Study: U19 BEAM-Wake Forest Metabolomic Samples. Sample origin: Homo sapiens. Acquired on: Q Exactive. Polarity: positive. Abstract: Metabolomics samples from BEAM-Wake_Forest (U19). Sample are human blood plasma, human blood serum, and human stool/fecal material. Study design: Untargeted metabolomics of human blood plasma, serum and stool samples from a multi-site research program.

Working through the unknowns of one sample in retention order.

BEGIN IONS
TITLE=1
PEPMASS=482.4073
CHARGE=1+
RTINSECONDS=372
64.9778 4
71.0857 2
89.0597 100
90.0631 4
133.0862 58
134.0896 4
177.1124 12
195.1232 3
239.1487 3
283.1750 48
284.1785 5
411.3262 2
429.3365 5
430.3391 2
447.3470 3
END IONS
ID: C25H56NO7+; most likely C25H52O7 as [M+NH4]+. No structure assigned. Likely class: Organooxygen compounds.
Possible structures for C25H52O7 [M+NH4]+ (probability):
  0.27 CCCCCCCCCCCCCOCCOCCOCCOCCOCCOCCO
  0.08 CCCCCCCCCCCC(C)OCCOCCOCCOCCOCCOCCO (in silico)
  0.65 none of these

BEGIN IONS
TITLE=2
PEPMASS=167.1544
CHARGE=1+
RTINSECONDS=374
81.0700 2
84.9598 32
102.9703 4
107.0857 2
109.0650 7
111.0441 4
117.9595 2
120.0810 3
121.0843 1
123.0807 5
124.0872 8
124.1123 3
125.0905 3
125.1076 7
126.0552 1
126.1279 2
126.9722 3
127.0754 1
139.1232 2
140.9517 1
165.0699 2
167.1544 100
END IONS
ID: Ion formula probably C10H19N2+. The call may need more than this one scan.

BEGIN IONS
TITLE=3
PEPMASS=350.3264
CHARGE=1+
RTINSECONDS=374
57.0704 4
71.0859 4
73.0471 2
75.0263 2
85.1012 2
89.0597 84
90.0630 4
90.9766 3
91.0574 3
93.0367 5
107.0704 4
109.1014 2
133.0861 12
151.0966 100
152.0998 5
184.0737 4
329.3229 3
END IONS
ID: [M+NH4]+ of C19H40O4; a weak lead is 2-[2-(2-tridecoxyethoxy)ethoxy]ethanol, CCCCCCCCCCCCCOCCOCCOCCO or something close to it.
Possible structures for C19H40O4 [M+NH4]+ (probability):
  0.50 2-[2-(2-tridecoxyethoxy)ethoxy]ethanol, CCCCCCCCCCCCCOCCOCCOCCO
  0.09 2-[2-(2-tridecan-2-yloxyethoxy)ethoxy]ethanol, CCCCCCCCCCCC(C)OCCOCCOCCO
  0.41 none of these

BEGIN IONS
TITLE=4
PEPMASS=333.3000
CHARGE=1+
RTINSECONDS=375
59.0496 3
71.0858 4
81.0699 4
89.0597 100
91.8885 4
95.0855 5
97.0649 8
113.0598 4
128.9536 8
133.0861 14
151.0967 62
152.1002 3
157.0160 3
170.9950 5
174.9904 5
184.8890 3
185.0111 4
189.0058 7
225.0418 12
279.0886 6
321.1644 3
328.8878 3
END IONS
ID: [M+H]+ of C19H40O4; a weak lead is 2-[2-(2-tridecoxyethoxy)ethoxy]ethanol, CCCCCCCCCCCCCOCCOCCOCCO or something close to it.
Possible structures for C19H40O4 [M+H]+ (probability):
  0.63 2-[2-(2-tridecoxyethoxy)ethoxy]ethanol, CCCCCCCCCCCCCOCCOCCOCCO
  0.37 none of these

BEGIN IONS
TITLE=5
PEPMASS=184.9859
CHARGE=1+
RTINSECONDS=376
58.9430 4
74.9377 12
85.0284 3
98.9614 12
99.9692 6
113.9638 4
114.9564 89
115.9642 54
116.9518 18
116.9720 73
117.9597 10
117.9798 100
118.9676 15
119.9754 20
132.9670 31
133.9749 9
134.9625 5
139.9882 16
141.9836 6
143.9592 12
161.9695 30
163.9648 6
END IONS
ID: Reads as inorganic or metal-containing ion.

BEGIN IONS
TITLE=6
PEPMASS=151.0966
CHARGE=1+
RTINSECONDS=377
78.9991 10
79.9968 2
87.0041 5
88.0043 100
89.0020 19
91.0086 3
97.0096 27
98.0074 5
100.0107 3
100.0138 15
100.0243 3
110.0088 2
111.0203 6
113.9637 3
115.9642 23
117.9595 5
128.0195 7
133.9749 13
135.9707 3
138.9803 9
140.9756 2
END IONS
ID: Ion formula probably C6H15O4+. Possibly formed in the source. Some main peaks are unassigned, so the spectrum may be mixed.

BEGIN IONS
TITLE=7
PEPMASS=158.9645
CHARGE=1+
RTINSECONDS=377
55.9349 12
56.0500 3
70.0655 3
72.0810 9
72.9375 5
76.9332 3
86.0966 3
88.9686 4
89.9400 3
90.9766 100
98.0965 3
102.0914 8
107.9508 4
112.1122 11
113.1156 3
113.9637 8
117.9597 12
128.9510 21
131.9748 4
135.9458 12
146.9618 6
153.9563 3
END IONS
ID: Reads as inorganic or metal-containing ion.

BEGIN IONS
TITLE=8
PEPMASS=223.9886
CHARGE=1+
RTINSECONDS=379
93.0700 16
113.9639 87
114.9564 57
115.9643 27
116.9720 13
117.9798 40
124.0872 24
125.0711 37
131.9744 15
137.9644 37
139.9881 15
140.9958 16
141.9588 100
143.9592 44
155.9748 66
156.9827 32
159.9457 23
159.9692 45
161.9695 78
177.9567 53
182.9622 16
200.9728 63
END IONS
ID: Reads as inorganic or metal-containing ion.

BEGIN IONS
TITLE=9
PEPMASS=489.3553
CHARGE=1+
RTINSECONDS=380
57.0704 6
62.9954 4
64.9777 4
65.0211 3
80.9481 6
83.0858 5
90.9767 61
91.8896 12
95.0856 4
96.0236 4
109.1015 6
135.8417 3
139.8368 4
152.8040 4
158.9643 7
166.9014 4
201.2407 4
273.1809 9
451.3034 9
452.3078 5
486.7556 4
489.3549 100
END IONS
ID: Ion formula probably C28H50NaO5+. Another ion of the same compound would help confirm this.

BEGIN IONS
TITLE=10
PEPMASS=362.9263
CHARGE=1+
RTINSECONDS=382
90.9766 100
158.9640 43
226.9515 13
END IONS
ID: Reads as salt cluster ion (C5H5O10Na6+).

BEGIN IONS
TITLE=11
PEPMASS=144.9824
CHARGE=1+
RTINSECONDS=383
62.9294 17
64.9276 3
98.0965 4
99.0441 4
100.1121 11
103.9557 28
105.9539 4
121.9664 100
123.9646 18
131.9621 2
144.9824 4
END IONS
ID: Reads as inorganic or metal-containing ion.

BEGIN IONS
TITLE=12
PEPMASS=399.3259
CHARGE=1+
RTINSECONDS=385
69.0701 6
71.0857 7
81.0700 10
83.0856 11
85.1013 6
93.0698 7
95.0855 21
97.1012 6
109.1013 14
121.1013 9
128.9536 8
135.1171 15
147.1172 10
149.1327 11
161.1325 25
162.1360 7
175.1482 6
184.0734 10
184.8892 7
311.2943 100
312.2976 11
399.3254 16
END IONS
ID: Composition C27H43O2+; not identified further. This scan alone may not settle the call.

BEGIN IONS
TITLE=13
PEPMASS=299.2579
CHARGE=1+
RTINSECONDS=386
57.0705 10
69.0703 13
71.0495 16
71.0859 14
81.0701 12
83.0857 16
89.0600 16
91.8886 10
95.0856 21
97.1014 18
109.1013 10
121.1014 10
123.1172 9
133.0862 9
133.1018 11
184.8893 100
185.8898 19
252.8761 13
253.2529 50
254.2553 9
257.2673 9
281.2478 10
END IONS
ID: C18H35O3+; most likely C18H34O3 as [M+H]+. No structure assigned.
Possible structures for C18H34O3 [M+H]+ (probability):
  0.26 5-Ketostearic acid, CCCCCCCCCCCCCC(=O)CCCC(=O)O
  0.74 none of these

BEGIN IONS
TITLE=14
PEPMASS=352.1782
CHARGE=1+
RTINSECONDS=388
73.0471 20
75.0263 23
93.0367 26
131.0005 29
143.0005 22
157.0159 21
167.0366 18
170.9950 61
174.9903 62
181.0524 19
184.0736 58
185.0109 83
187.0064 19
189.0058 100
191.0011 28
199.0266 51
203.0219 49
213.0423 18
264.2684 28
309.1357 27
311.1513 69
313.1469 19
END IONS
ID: Unknown.

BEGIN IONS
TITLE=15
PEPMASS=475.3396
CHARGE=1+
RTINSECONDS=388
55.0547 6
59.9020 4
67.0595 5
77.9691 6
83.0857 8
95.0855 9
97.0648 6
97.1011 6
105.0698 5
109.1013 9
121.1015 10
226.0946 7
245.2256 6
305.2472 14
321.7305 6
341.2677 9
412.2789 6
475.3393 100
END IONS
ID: Ion formula probably C27H48NaO5+. Another ion of the same compound would help confirm this.

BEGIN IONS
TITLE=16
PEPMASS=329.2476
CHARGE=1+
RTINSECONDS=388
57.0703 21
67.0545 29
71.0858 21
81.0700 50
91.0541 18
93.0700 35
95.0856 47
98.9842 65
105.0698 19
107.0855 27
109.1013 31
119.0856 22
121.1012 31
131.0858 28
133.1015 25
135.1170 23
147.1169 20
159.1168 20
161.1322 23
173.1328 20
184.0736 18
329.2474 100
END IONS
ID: Composition C22H33O2+; not identified further.

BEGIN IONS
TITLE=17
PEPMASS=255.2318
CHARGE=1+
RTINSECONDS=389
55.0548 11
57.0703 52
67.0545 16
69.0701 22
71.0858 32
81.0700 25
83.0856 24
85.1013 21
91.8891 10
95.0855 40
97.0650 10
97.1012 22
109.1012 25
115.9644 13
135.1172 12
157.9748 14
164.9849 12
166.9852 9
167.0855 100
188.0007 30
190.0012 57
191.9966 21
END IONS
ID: Composition C16H31O2+; not identified further.

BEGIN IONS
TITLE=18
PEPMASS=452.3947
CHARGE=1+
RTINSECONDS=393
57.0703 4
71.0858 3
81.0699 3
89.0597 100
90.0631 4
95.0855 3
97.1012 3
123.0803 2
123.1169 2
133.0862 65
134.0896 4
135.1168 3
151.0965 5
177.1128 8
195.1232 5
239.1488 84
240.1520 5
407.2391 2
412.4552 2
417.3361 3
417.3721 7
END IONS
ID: [M+NH4]+ of C24H50O6; probably CCCCCCCCCCCCCCOCCOCCOCCOCCOCCO or a near isomer. Likely class: Organooxygen compounds.
Possible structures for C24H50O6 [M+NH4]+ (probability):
  0.73 CCCCCCCCCCCCCCOCCOCCOCCOCCOCCO
  0.27 none of these

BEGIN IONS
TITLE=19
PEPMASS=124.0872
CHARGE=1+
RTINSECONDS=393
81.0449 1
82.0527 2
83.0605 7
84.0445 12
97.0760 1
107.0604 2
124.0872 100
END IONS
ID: Composition C6H10N3+; not identified further.

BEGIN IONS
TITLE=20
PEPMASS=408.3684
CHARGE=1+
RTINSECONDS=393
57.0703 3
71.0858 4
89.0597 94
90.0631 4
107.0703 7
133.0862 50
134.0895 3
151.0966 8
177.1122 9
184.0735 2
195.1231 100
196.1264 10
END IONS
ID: [M+NH4]+ of C22H46O5; a weak lead is 2-[2-[2-(2-tetradecoxyethoxy)ethoxy]ethoxy]ethanol, CCCCCCCCCCCCCCOCCOCCOCCOCCO or something close to it. Likely class: Organooxygen compounds.
Possible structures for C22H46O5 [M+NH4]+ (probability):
  0.64 2-[2-[2-(2-tetradecoxyethoxy)ethoxy]ethoxy]ethanol, CCCCCCCCCCCCCCOCCOCCOCCOCCO
  0.36 none of these

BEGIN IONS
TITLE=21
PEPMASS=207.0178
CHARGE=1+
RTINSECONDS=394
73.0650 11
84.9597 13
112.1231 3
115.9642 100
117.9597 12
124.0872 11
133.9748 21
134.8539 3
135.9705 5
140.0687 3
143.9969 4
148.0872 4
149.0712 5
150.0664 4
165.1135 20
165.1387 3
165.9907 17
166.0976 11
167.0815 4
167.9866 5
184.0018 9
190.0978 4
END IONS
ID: Not annotated.

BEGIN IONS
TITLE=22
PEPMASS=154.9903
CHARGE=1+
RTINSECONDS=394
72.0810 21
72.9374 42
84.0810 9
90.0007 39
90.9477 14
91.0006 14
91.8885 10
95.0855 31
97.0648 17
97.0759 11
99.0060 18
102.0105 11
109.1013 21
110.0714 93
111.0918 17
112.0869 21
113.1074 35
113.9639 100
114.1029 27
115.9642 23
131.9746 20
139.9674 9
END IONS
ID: Reads as iron adduct ion (FeC4H7N2O+).
